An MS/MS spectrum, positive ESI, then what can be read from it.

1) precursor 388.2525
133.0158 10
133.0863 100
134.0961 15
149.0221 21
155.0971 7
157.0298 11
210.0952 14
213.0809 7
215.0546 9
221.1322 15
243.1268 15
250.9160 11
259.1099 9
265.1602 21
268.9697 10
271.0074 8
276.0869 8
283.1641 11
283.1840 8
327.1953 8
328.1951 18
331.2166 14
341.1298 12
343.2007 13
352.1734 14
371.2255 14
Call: [M+NH4]+ of C16H34O9, probably Octaethylene glycol, OCCOCCOCCOCCOCCOCCOCCOCCO. Retention 2.7 min.
Structure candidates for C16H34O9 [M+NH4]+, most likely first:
  Octaethylene glycol, OCCOCCOCCOCCOCCOCCOCCOCCO (0.83)
  not listed (0.17)
Fragment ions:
  371.2255 C16H35O9+ (loss of NH3)
  328.1951 C13H30NO8+ (loss of C3H8O)
  210.0952 C7H16NO6+
  149.0221 C8H5O3+
  133.0863 C6H13O3+ (*CCOCCOCCO)

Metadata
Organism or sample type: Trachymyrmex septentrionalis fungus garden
Acquired on: maXis
Extract: DCM:MeOH 2:1
Method: C18 UHPLC, maXis Q-TOF ESI
Material: fungus garden
Title: 20180213 NSF FGA metadata MassIVE
